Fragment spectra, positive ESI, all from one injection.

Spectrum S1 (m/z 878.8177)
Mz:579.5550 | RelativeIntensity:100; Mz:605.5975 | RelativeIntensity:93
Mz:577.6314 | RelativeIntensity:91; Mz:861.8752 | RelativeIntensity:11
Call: Best ion formula, uncertain: C55H108NO6+. It comes off at 28.8 min.

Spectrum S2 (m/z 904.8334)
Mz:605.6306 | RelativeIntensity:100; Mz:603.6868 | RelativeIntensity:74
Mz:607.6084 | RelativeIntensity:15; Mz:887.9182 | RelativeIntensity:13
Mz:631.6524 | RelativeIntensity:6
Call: Best ion formula, uncertain: C57H110NO6+. A better scan would help confirm this. It comes off at 28.8 min.

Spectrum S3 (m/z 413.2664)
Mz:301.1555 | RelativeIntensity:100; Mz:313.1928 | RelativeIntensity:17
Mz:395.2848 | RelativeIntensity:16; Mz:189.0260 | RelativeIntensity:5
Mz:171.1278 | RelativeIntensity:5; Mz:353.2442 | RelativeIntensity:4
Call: Best ion formula, uncertain: C24H38NaO4+. Another ion of the same compound would help confirm this. It comes off at 29.0 min.

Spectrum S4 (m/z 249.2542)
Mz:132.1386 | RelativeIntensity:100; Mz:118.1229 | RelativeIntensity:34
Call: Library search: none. Formula: undetermined. Fragments with one fitting formula: 132.1386 C7H18NO+, 118.1229 C6H16NO+. It comes off at 29.1 min.

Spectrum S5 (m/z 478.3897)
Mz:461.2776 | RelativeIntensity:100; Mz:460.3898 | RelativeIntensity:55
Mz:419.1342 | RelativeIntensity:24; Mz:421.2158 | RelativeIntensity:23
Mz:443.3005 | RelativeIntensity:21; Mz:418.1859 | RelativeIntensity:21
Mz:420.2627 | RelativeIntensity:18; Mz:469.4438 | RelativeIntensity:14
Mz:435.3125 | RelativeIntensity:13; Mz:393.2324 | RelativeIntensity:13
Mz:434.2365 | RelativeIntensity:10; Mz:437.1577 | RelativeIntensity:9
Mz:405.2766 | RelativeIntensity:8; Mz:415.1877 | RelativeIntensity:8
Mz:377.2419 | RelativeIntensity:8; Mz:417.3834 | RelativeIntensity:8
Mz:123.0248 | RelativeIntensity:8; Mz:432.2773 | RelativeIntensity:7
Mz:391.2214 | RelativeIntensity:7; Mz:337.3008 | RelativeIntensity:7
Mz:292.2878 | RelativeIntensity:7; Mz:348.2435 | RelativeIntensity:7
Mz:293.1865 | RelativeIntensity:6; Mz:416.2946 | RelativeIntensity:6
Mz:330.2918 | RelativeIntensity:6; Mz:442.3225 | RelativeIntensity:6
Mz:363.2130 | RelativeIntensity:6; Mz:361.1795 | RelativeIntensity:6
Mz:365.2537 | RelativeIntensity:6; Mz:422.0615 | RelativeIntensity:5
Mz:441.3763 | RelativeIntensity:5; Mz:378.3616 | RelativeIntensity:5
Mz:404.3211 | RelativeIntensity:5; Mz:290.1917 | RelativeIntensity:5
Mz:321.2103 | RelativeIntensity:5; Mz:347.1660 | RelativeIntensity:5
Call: Best ion formula, uncertain: C29H52NO4+. A better scan would help confirm this. It comes off at 29.1 min.

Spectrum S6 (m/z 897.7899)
Mz:897.7903 | RelativeIntensity:100 | ann:precursor; Mz:613.5182 | RelativeIntensity:11 | ann:C38H70NaO4+
Mz:593.5519 | RelativeIntensity:11 | ann:C38H73O4+; Mz:591.5372 | RelativeIntensity:11 | ann:C38H71O4+
Mz:605.5525 | RelativeIntensity:9 | ann:C39H73O4+; Mz:615.5342 | RelativeIntensity:9
Mz:627.5341 | RelativeIntensity:9 | ann:C39H72NaO4+; Mz:592.5406 | RelativeIntensity:4
Mz:614.5226 | RelativeIntensity:4; Mz:594.5559 | RelativeIntensity:3
Mz:628.5385 | RelativeIntensity:3; Mz:619.5679 | RelativeIntensity:3 | ann:C40H75O4+
Mz:606.5562 | RelativeIntensity:3; Mz:616.5384 | RelativeIntensity:3
Mz:641.5502 | RelativeIntensity:3 | ann:C40H74NaO4+; Mz:95.0857 | RelativeIntensity:2 | ann:C7H11+
Mz:599.5031 | RelativeIntensity:2 | ann:C37H68NaO4+; Mz:577.5212 | RelativeIntensity:2 | ann:C37H69O4+
Mz:109.1015 | RelativeIntensity:2 | ann:C8H13+; Mz:265.2537 | RelativeIntensity:2 | ann:C18H33O+
Mz:97.1013 | RelativeIntensity:1 | ann:C7H13+; Mz:123.1173 | RelativeIntensity:1 | ann:C9H15+
Mz:601.5182 | RelativeIntensity:1; Mz:607.5649 | RelativeIntensity:1
Mz:579.5355 | RelativeIntensity:1; Mz:620.5713 | RelativeIntensity:1
Mz:642.5541 | RelativeIntensity:1; Mz:629.5475 | RelativeIntensity:1 | ann:C39H74NaO4+
Mz:137.1331 | RelativeIntensity:1 | ann:C10H17+; Mz:253.2538 | RelativeIntensity:1 | ann:C17H33O+
Mz:267.2689 | RelativeIntensity:1 | ann:C18H35O+; Mz:111.1171 | RelativeIntensity:1 | ann:C8H15+
Mz:121.1016 | RelativeIntensity:1 | ann:C9H13+; Mz:264.2693 | RelativeIntensity:1
Mz:578.5251 | RelativeIntensity:1; Mz:135.1175 | RelativeIntensity:1 | ann:C10H15+
Call: C56H106NaO6+; most likely C56H106O6 as [M+Na]+. No structure assigned. Class: Glycerolipids. It comes off at 29.1 min.

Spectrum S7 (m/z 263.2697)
Mz:132.1386 | RelativeIntensity:100 | ann:C7H18NO+ loss of C7H17NO
Call: Best ion formula, uncertain: C14H35N2O2+. It comes off at 29.2 min.

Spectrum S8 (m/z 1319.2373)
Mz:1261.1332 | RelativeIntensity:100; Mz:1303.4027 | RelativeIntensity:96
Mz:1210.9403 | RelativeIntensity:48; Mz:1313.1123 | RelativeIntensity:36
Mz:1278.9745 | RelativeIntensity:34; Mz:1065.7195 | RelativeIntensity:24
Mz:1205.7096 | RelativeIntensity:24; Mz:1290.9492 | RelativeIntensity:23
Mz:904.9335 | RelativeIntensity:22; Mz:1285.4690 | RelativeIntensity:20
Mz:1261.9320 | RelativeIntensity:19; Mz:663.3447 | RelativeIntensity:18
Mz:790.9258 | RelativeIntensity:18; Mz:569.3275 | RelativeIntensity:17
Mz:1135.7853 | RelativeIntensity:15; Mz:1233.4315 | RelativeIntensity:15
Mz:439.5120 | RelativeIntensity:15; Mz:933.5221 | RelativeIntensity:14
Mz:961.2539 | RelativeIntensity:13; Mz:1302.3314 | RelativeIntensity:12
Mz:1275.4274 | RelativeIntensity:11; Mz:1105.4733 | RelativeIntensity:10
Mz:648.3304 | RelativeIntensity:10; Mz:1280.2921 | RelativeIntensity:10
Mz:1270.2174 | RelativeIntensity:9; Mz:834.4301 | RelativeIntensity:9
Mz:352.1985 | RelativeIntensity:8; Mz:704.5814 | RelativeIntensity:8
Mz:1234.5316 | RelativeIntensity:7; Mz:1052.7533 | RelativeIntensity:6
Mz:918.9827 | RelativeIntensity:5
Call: Best ion formula, uncertain: C90H160NO4+. Another ion of the same compound would help confirm this. Much of the strong signal is not assigned to this ion. It comes off at 29.3 min.

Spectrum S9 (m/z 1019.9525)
Mz:1019.9536 | RelativeIntensity:100 | ann:precursor; Mz:369.3528 | RelativeIntensity:33 | ann:C27H45+
Mz:161.1330 | RelativeIntensity:13 | ann:C12H17+; Mz:737.6985 | RelativeIntensity:12 | ann:C54H89+
Mz:147.1174 | RelativeIntensity:11 | ann:C11H15+; Mz:109.1013 | RelativeIntensity:10 | ann:C8H13+
Mz:135.1172 | RelativeIntensity:10 | ann:C10H15+; Mz:95.0855 | RelativeIntensity:10 | ann:C7H11+
Mz:689.6262 | RelativeIntensity:10 | ann:C48H81O2+; Mz:149.1329 | RelativeIntensity:8 | ann:C11H17+
Mz:175.1487 | RelativeIntensity:8 | ann:C13H19+; Mz:697.6669 | RelativeIntensity:7 | ann:C51H85+
Mz:123.1170 | RelativeIntensity:6 | ann:C9H15+; Mz:743.6761 | RelativeIntensity:6
Mz:287.2744 | RelativeIntensity:6 | ann:C21H35+; Mz:189.1643 | RelativeIntensity:6 | ann:C14H21+
Mz:121.1015 | RelativeIntensity:5 | ann:C9H13+; Mz:163.1485 | RelativeIntensity:5 | ann:C12H19+
Mz:203.1803 | RelativeIntensity:5 | ann:C15H23+; Mz:243.2117 | RelativeIntensity:5 | ann:C18H27+
Mz:133.1016 | RelativeIntensity:5 | ann:C10H13+; Mz:247.2426 | RelativeIntensity:5 | ann:C18H31+
Mz:649.5967 | RelativeIntensity:4; Mz:219.2116 | RelativeIntensity:4 | ann:C16H27+
Mz:107.0857 | RelativeIntensity:4 | ann:C8H11+; Mz:731.6707 | RelativeIntensity:4 | ann:C51H87O2+
Mz:233.2274 | RelativeIntensity:4 | ann:C17H29+; Mz:259.2424 | RelativeIntensity:4 | ann:C19H31+
Mz:757.6882 | RelativeIntensity:4 | ann:C53H89O2+; Mz:97.1013 | RelativeIntensity:4 | ann:C7H13+
Mz:301.2898 | RelativeIntensity:4 | ann:C22H37+; Mz:177.1643 | RelativeIntensity:4 | ann:C13H21+
Mz:111.1169 | RelativeIntensity:4 | ann:C8H15+; Mz:367.3381 | RelativeIntensity:4 | ann:C27H43+
Mz:215.1806 | RelativeIntensity:3 | ann:C16H23+; Mz:703.6428 | RelativeIntensity:3 | ann:C49H83O2+
Call: C72H123O2+; most likely C72H122O2 as [M+H]+. No structure assigned. A better scan would help confirm this. It comes off at 29.3 min.
Possible structures for C72H122O2 [M+H]+ (probability): 0.25 CC(C)CCCC(C)C1CCC2C3CC=C4CC(CCCCCCCCC=CCCCCCCCC(=O)OC5CCC6(C)C(=CCC7C6CCC6(C)C(C(C)CCCC(C)C)CCC76)C5)CCC4(C)C3CCC12C; 0.75 not listed

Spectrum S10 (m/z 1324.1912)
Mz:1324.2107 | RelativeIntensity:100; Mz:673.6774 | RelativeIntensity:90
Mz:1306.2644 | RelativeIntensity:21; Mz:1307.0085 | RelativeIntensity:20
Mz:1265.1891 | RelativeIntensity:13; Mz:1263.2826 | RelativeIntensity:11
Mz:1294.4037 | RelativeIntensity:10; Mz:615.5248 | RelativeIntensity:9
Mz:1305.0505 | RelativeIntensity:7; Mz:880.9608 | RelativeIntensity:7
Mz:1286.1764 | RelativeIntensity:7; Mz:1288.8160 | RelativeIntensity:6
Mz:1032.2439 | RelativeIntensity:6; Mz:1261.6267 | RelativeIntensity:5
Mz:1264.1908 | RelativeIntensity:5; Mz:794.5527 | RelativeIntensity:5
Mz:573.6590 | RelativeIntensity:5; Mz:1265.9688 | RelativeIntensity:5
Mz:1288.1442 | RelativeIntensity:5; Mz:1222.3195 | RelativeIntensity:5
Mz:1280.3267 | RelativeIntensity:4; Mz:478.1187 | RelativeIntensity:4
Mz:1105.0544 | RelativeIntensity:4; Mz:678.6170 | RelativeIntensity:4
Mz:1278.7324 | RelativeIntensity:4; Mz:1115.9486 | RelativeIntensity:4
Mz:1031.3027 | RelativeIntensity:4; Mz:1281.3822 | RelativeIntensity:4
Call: Best ion formula, uncertain: C90H156NaO4+. Another ion of the same compound would help confirm this. It comes off at 29.3 min.

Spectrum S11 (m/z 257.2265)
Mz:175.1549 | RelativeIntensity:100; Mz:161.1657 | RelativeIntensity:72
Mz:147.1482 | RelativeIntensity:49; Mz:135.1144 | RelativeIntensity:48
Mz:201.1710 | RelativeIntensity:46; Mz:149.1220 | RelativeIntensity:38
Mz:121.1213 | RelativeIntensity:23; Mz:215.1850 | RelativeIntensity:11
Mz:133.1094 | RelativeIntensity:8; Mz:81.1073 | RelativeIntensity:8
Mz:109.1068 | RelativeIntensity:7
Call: Composition C19H29+; not identified further. A better scan would help confirm this. Much of the strong signal is not assigned to this ion. It comes off at 29.3 min.

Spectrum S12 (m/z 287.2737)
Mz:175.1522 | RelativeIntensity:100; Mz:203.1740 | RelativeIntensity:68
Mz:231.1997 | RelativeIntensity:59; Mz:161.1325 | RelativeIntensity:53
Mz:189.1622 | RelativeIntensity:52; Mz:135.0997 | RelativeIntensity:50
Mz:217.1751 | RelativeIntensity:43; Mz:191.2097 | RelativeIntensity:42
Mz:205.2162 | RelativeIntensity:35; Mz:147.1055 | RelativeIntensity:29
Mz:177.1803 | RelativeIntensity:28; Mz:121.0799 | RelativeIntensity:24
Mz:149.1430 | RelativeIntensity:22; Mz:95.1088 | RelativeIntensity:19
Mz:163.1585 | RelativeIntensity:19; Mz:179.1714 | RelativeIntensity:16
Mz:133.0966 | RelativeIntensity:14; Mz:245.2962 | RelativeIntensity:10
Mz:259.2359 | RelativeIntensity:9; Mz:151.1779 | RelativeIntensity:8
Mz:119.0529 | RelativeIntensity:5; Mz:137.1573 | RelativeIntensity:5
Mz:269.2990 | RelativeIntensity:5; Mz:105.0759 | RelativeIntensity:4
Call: Composition C21H35+; not identified further. A better scan would help confirm this. Much of the strong signal is not assigned to this ion. It comes off at 29.3 min.

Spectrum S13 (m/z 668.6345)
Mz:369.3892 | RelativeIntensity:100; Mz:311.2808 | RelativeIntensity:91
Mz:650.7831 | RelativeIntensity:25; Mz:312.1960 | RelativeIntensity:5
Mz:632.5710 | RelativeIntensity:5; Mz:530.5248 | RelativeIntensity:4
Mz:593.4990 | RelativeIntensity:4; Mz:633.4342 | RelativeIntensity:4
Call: Composition C45H82NO2+; not identified further. A better scan would help confirm this. It comes off at 29.3 min.

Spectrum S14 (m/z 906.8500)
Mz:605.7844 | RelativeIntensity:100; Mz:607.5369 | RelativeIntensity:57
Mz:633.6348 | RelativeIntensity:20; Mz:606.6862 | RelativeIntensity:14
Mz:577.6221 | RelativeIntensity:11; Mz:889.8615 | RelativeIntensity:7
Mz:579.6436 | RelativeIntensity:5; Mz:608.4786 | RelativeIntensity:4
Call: Composition C57H112NO6+; not identified further. A better scan would help confirm this. It comes off at 29.4 min.

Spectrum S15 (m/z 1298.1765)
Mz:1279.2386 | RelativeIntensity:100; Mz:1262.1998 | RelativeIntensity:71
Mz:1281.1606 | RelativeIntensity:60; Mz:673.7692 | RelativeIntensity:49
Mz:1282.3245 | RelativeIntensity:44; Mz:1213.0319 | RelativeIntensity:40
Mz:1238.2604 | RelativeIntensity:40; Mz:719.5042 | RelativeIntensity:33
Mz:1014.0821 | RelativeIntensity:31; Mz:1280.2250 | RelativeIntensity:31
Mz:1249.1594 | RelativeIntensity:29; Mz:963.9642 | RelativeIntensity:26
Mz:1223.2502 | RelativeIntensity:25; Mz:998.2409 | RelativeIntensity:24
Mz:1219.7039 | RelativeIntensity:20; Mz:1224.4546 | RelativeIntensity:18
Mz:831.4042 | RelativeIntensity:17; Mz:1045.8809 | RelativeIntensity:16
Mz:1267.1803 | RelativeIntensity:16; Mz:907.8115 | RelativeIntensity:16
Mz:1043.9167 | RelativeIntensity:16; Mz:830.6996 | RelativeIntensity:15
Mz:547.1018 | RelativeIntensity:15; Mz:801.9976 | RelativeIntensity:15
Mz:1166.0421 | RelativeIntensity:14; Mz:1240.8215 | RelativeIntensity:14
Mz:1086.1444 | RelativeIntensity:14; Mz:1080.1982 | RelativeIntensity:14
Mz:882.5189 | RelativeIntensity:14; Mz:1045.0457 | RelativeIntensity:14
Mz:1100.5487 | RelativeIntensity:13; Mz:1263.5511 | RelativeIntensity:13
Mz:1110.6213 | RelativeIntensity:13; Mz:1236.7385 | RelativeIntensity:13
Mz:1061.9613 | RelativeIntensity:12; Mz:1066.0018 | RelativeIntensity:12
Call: Composition C90H153O4+; not identified further. Another ion of the same compound would help confirm this. It comes off at 29.4 min.

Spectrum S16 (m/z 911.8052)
Mz:627.6478 | RelativeIntensity:100 | ann:C44H83O+; Mz:629.5697 | RelativeIntensity:45
Mz:655.6329 | RelativeIntensity:16; Mz:628.5953 | RelativeIntensity:11
Mz:605.6169 | RelativeIntensity:10; Mz:599.6013 | RelativeIntensity:9
Mz:630.5486 | RelativeIntensity:5; Mz:607.6454 | RelativeIntensity:5
Call: Best ion formula, uncertain: C59H107O6+. It comes off at 29.4 min.

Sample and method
Organism or sample type: Homo sapiens
Instrument: LTQ Velos ETD
Material: blood plasma
Clinical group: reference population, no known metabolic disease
Method: LC-MS/MS lipidomics positive mode
Dataset: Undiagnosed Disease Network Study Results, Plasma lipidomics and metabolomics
